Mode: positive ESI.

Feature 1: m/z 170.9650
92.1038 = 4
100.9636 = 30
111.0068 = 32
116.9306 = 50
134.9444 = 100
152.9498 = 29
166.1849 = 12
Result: Likely inorganic or metal-containing ion. A better scan would help confirm this. Estimated probability 0.71. tR 1.3 min.

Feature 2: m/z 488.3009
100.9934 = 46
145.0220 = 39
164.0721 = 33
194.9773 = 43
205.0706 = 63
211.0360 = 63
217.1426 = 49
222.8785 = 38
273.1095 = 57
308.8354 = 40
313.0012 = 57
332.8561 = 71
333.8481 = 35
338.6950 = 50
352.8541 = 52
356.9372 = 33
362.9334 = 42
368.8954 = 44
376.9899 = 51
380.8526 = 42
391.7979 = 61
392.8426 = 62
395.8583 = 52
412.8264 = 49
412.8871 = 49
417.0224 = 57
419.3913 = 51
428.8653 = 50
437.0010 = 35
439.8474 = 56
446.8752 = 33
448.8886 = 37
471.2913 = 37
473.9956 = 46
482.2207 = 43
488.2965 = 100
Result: Tentative composition C26H43NNaO6+. This ion alone may not settle the call. Much of the strong signal is not assigned to this ion. tR 4.4 min.

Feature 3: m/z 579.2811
104.1064 = 10
133.0995 = 8
161.1357 = 8 C9H21S+
187.0610 = 10 C8H11O5+
193.1253 = 10 C9H21O2S+
206.9846 = 8
227.1147 = 8 C8H19O7+
233.0863 = 8 C10H17O4S+
245.2153 = 8
249.0073 = 9 C8H9O7S+
250.0007 = 8
253.1227 = 8
261.1845 = 8
262.1472 = 8
275.0865 = 10
283.1465 = 12
290.1519 = 10
291.2480 = 11
295.0920 = 8
301.2126 = 8
315.1987 = 8
317.2037 = 9
341.0498 = 13
353.0036 = 8
353.2648 = 100
354.2694 = 15
355.2681 = 8
360.9417 = 8
372.2709 = 8
382.0848 = 8
391.9831 = 8
395.3040 = 8 C20H43O7+
478.2984 = 8
513.2774 = 9 C23H45O10S+ loss of C2H3NaO
531.2155 = 8
577.2698 = 12
Result: A weak lead: SQMG 16:0, C25H48O11S, [M+Na]+. Estimated probability 0.63. tR 6.5 min.

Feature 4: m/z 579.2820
109.1045 = 4
121.0963 = 4
133.0879 = 3
135.1185 = 3
169.0497 = 4
176.9816 = 4 C3H6NaO5S+
183.0969 = 4
193.0836 = 4
230.9911 = 13
233.0285 = 4
235.1332 = 4
249.0052 = 6
256.3021 = 7
264.2005 = 4
301.1295 = 4
304.1765 = 4
313.2702 = 4
339.2773 = 4
341.0528 = 7
342.0545 = 4
343.0543 = 6
353.2657 = 100
354.1198 = 4
354.2712 = 36
354.3321 = 4
355.2650 = 7
391.6992 = 5
395.2811 = 5
419.2361 = 4
449.2491 = 5
475.7258 = 4
489.9740 = 4
543.2831 = 4
550.2499 = 4
577.2963 = 6
579.2794 = 7 C25H48NaO11S+ (precursor)
Result: A weak lead: SQMG 16:0, C25H48O11S, [M+Na]+. Estimated probability 0.68. tR 6.8 min.

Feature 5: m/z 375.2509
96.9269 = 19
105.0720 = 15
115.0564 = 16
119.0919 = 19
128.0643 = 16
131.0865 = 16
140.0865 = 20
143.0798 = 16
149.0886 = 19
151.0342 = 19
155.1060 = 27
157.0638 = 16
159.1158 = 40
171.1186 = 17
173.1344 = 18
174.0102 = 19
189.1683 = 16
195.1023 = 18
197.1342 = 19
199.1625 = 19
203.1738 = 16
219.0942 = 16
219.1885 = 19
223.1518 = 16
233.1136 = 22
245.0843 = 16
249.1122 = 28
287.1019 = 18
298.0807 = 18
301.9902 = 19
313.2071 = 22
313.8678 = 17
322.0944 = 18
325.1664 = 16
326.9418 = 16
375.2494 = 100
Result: Tentative composition C23H35O4+. Much of the strong signal is not assigned to this ion. tR 7.2 min.

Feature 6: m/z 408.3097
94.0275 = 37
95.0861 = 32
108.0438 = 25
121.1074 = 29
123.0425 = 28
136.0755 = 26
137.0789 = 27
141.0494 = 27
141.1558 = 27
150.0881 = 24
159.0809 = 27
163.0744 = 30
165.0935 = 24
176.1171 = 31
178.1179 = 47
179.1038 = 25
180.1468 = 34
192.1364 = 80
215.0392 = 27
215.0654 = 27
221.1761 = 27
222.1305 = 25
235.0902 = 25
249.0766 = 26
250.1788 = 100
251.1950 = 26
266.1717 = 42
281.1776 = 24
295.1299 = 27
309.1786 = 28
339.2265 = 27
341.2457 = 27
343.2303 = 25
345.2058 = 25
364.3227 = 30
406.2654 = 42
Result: Tentative composition C24H42NO4+. Much of the strong signal is not assigned to this ion. tR 8.3 min.

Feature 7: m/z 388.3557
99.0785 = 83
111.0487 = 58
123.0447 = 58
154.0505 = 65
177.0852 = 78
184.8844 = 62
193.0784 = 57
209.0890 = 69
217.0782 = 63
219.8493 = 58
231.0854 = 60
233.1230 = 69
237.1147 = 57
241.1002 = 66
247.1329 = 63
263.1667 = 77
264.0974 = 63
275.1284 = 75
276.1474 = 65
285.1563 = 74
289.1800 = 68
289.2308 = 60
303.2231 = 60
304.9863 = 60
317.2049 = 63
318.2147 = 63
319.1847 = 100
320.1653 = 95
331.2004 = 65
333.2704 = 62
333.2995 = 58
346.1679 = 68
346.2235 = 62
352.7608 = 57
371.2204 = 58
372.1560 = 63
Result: Tentative composition C24H47NNaO+. This ion alone may not settle the call. Much of the strong signal is not assigned to this ion. tR 10.0 min.

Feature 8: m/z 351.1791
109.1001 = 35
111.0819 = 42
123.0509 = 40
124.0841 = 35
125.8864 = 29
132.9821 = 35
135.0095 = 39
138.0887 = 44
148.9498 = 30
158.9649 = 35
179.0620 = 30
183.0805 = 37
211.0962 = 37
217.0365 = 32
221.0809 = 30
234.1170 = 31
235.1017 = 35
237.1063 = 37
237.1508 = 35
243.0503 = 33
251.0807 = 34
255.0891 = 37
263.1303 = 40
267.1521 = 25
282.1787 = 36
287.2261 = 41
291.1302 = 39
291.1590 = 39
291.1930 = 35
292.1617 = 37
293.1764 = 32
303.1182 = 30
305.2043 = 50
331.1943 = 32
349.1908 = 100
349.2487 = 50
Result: Tentative composition C14H27N2O8+. The call may need more than this one scan. tR 12.3 min.

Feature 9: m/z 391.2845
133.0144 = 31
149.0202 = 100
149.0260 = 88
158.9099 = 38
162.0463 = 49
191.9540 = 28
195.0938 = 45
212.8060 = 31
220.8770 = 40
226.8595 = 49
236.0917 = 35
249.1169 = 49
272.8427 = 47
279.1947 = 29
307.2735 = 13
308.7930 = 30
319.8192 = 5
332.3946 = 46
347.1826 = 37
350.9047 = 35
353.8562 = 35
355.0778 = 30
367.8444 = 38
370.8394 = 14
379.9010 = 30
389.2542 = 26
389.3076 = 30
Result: Tentative composition C24H39O4+. A better scan would help confirm this. Much of the strong signal is not assigned to this ion. tR 13.7 min.

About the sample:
Organisms in the study include: Acropora, Porites
Acquired on: maXis
Study design: Coral holobionts on remote reef islands were sampled along transects across the interface with competing algae or other corals. Samples A to E run from coral, through the interaction zone, into the competitor. The study tests how self versus non-self interactions change the coral metabolome.
Method: maXis qTOF positive mode
Setting: Malden island
Transect sample: E
Extract: 70% methanol
Material: coral or algae tissue disc
Dataset: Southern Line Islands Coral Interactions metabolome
